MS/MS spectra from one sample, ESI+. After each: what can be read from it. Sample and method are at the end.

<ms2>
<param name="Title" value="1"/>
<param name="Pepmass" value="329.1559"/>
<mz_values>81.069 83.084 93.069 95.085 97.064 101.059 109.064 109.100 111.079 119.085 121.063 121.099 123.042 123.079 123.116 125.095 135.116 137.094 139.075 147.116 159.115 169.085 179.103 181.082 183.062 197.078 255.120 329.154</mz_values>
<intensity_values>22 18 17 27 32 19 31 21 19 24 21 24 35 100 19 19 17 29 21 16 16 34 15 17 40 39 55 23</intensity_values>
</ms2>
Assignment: By mass alone: 83.084 C6H11+. Observed at 10.1 min.

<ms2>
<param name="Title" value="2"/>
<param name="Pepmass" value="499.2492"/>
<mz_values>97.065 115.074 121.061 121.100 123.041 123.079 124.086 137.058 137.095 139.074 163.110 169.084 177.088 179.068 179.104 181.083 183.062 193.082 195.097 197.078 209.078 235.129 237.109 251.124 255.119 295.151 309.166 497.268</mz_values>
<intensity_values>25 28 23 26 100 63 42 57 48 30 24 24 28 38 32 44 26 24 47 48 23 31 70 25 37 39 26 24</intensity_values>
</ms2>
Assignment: Tentative formulas, best first: C23H40NaO10+, score 0.11. Observed at 10.2 min.

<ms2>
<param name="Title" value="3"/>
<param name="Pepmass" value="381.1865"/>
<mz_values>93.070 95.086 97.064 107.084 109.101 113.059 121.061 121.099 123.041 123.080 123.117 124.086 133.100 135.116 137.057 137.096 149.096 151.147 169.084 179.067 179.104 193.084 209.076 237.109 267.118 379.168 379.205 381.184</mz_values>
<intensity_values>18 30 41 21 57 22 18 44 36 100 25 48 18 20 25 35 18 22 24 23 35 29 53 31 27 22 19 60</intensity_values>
<assignment>"C7H9+" "C7H11+" "" "" "C8H13+" "C6H9O2+" "C6H10NaO+" "" "C5H8NaO2+" "" "C9H15+" "" "" "C10H15+" "" "C9H13O+" "C10H13O+" "C11H19+" "" "C8H12NaO3+" "C9H16NaO2+" "" "C9H14NaO4+" "" "C12H20NaO5+" "" "" "C18H30NaO7+ precursor"</assignment>
</ms2>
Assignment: Best ion formula, uncertain: C18H30NaO7+. The call may need more than this one scan. Observed at 10.2 min.

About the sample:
Organism or sample type: Homo sapiens
Acquired on: maXis
Sample metadata: material: feces (swab extract); extract: 90% ethanol, resuspended in 50% methanol; method: C18 RP-UHPLC, positive ESI, Bruker maXis Impact HD
Data set: feeding study
